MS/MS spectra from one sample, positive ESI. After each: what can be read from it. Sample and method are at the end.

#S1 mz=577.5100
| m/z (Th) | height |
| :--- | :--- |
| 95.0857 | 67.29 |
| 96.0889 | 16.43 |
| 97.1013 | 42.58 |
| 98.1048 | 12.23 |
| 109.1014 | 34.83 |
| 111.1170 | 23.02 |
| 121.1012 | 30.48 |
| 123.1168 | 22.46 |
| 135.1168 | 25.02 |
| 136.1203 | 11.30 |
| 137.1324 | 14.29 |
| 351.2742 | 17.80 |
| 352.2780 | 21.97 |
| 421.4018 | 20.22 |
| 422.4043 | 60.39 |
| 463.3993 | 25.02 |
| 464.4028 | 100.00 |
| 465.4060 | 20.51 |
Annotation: Low-mass fragments fit 109.1014 C8H13+, 97.1013 C7H13+, 95.0857 C7H11+. Retention time: 2821 s.

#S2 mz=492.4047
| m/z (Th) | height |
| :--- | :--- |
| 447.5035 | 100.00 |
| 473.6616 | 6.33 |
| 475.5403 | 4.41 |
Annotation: Tentative composition C30H54NO4+. A better scan would help confirm this. Much of the strong signal is not assigned to this ion. Retention time: 2811 s.

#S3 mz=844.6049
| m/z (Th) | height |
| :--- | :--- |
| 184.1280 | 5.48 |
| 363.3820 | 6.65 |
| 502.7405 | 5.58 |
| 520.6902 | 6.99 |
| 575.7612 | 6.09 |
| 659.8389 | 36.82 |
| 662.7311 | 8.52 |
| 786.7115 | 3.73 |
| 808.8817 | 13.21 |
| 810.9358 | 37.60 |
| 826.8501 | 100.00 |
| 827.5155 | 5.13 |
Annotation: Tentative composition C46H87NO10P+. A better scan would help confirm this. Much of the strong signal is not assigned to this ion. Retention time: 2819 s.

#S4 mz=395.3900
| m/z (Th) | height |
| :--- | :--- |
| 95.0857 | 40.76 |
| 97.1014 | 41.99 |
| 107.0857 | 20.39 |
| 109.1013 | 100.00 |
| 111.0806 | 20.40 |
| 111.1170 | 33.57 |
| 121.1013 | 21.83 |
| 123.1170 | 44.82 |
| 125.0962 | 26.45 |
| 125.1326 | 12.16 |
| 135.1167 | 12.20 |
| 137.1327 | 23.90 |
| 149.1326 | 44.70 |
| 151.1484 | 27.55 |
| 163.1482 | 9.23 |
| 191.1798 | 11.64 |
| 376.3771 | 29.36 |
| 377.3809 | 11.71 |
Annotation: Fragments: 123.1170 C9H15+, 109.1013 C8H13+. Likely formula C26H50O2 ([M+H]+, ion C26H51O2+). Estimated probability 0.76. Retention time: 2768 s.

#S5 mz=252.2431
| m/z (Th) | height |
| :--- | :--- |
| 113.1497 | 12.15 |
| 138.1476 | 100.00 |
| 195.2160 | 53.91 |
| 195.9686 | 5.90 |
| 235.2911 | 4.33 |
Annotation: Composition C15H30N3+; not identified further. A better scan would help confirm this. Much of the strong signal is not assigned to this ion. Retention time: 2747 s.

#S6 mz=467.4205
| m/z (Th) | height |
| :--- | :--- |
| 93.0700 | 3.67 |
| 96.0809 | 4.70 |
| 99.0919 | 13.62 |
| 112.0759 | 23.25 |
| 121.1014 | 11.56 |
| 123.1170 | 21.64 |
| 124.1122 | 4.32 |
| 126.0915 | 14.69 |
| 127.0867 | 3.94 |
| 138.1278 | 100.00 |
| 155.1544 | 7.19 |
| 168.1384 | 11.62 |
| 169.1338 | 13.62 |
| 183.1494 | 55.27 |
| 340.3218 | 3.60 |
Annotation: Assigned ions: 183.1494 C10H19N2O+, 138.1278 C9H16N+, 126.0915 C7H12NO+, 123.1170 C9H15+, 112.0759 C6H10NO+, 99.0919 C5H11N2+. Likely formula C28H54N2O3 ([M+H]+, ion C28H55N2O3+). Likely class: Fatty Acyls. Estimated probability 0.86. Retention time: 2818 s.

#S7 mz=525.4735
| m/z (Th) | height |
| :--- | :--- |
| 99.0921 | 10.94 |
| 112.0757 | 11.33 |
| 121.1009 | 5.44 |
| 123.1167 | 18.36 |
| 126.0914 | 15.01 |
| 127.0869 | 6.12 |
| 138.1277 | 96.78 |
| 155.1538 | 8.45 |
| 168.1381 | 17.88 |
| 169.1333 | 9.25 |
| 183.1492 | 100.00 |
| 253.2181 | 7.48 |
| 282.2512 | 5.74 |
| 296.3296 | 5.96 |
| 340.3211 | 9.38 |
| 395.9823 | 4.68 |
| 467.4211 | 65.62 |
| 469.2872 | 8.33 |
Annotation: Ranked ion formulas (unconfirmed): C30H61N4O3+, score 0.18. Low-mass fragments fit 138.1277 C9H16N+, 123.1167 C9H15+, 99.0921 C5H11N2+. Retention time: 2817 s.

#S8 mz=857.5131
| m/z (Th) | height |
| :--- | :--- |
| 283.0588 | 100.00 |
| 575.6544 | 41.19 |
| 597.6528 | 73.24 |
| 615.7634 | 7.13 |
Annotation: Tentative composition C43H79NaO13P+. A better scan would help confirm this. Much of the strong signal is not assigned to this ion. Retention time: 2813 s.

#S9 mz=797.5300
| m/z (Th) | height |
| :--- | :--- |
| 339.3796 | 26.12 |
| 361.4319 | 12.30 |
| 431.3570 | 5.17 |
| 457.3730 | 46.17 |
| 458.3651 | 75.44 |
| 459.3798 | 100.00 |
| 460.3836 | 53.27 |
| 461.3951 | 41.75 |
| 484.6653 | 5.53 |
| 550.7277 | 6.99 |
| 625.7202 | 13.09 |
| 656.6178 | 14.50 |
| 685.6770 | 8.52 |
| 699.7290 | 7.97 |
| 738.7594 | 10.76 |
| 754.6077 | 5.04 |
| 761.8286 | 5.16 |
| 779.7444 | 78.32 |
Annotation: Tentative composition C44H78O10P+. Another ion of the same compound would help confirm this. Retention time: 2806 s.

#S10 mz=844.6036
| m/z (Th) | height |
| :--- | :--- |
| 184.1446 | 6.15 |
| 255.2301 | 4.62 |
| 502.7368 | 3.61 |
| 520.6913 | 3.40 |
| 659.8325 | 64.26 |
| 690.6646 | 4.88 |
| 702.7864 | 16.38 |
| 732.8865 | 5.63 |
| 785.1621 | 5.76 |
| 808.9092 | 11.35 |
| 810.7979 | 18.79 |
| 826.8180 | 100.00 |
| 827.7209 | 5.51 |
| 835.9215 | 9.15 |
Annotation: Tentative composition C46H87NO10P+. A better scan would help confirm this. Much of the strong signal is not assigned to this ion. Retention time: 2757 s.

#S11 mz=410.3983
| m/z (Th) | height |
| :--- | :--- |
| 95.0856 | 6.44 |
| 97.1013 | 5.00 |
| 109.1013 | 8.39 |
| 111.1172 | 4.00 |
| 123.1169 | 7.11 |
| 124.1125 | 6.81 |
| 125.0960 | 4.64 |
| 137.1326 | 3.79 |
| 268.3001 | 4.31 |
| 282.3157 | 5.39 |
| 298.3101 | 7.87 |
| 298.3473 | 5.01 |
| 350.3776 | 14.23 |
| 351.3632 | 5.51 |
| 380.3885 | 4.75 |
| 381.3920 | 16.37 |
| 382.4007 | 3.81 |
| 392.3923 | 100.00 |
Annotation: Peaks explained: 350.3776 C24H48N+, 298.3101 C19H40NO+, 124.1125 C8H14N+, 123.1169 C9H15+, 109.1013 C8H13+, 95.0856 C7H11+. Likely formula C26H51NO2 ([M+H]+, ion C26H52NO2+). Retention time: 2804 s.

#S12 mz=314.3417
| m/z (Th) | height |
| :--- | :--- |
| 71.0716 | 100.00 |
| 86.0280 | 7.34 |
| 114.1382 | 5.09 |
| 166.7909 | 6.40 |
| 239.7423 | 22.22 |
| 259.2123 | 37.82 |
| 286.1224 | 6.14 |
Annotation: Tentative composition C20H44NO+. A better scan would help confirm this. Retention time: 2781 s.

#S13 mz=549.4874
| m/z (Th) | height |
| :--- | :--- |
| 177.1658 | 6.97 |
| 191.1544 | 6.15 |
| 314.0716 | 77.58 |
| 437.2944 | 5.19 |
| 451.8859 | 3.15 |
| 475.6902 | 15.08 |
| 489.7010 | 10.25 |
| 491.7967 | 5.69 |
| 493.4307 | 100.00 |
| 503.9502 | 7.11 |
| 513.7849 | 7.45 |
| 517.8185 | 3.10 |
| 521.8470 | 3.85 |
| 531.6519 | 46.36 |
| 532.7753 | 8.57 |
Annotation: Composition C35H65O4+; not identified further. A better scan would help confirm this. Retention time: 2790 s.

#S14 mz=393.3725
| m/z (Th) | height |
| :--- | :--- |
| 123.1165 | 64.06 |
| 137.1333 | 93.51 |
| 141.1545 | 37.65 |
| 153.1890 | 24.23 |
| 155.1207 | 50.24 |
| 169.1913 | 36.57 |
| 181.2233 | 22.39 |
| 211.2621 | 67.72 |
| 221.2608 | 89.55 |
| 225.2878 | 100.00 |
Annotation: Peaks explained: 137.1333 C10H17+, 123.1165 C9H15+. Tentative composition C26H49O2+. Much of the strong signal is not assigned to this ion. Retention time: 2791 s.

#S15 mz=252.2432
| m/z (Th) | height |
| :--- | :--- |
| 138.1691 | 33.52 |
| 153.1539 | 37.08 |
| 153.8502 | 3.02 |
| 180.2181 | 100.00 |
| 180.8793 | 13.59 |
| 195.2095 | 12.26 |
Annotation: Composition C15H30N3+; not identified further. A better scan would help confirm this. Much of the strong signal is not assigned to this ion. Retention time: 2809 s.

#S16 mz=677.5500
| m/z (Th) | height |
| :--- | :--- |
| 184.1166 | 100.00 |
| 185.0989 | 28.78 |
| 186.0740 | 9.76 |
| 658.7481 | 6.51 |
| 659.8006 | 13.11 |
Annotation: Tentative composition C45H73O4+. A better scan would help confirm this. Much of the strong signal is not assigned to this ion. Retention time: 2751 s.

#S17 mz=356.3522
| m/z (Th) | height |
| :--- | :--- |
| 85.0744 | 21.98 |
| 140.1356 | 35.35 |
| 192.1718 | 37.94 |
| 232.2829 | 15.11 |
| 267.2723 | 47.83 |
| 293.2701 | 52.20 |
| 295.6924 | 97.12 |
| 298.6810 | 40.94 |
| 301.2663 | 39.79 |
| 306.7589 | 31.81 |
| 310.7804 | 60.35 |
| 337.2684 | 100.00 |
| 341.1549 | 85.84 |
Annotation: Tentative composition C22H46NO2+. Much of the strong signal is not assigned to this ion. Retention time: 2792 s.

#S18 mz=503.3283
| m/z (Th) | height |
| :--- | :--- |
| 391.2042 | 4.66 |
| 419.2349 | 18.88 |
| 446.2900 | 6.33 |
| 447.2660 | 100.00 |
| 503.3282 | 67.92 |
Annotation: Ranked ion formulas (unconfirmed): C29H47N2O3S+, score 0.24. Neutral losses: C4H8 to 447.2660. Retention time: 2792 s.

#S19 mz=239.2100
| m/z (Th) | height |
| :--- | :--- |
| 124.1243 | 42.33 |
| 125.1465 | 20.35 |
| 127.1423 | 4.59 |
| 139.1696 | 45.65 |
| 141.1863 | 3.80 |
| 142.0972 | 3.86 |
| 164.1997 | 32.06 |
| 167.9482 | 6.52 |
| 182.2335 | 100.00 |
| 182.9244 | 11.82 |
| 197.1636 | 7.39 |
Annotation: Composition C14H27N2O+; not identified further. A better scan would help confirm this. Much of the strong signal is not assigned to this ion. Retention time: 2805 s.

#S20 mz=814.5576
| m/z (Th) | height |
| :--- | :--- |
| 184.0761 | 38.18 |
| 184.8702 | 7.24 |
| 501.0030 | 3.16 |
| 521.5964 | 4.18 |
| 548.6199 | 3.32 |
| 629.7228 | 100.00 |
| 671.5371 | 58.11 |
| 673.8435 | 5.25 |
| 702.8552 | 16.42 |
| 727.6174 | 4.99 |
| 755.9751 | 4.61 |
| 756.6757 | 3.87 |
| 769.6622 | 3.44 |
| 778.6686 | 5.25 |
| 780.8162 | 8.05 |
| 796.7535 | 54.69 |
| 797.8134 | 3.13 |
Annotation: Tentative composition C44H81NO10P+. Much of the strong signal is not assigned to this ion. Retention time: 2776 s.

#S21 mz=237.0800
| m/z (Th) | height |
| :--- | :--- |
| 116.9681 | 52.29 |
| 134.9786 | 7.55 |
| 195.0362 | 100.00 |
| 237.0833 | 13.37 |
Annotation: Probably not a sample metabolite as such: calcium adduct ion, CaC8H21O3S+. Estimated probability 0.93. Retention time: 2822 s.

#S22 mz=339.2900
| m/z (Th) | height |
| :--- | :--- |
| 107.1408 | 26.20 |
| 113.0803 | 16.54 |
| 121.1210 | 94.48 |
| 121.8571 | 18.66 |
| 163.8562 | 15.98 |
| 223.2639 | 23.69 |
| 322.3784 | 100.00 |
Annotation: Composition C21H39O3+; not identified further. A better scan would help confirm this. Much of the strong signal is not assigned to this ion. Retention time: 2819 s.

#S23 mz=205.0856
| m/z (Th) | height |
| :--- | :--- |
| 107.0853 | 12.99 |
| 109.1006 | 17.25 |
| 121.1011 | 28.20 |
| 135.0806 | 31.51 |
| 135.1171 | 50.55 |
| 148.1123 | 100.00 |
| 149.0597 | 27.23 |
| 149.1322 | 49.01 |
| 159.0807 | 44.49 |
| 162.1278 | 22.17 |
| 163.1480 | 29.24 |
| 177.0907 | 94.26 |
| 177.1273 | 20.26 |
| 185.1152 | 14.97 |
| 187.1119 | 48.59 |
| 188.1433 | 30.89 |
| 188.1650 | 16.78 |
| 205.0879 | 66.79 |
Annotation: Tentative composition C12H13O3+. A better scan would help confirm this. Retention time: 2758 s.

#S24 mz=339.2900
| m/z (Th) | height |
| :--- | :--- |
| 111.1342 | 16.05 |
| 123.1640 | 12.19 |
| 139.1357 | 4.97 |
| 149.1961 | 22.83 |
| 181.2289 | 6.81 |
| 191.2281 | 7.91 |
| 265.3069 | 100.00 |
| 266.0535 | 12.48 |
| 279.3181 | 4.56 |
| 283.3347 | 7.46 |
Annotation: Tentative composition C21H39O3+. A better scan would help confirm this. Much of the strong signal is not assigned to this ion. Retention time: 2756 s.

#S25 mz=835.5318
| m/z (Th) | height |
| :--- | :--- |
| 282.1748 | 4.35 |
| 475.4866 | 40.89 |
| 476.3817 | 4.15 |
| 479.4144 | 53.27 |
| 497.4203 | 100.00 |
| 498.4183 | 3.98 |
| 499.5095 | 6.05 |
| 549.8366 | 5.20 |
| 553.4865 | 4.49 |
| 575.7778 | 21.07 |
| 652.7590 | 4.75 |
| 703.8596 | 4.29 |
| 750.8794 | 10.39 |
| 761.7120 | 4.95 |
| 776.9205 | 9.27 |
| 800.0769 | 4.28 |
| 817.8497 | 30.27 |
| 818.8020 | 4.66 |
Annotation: Main product ions: 553.4865 C34H65O5+, 499.5095 C32H67O3+. Tentative composition C48H76NaO10+. Estimated probability 0.57. Retention time: 2809 s.

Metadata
Source: Homo sapiens
MS platform: LTQ Orbitrap Velos
Time: 24 h
Treatment: mock infection
Material: primary human airway epithelial cells
Method: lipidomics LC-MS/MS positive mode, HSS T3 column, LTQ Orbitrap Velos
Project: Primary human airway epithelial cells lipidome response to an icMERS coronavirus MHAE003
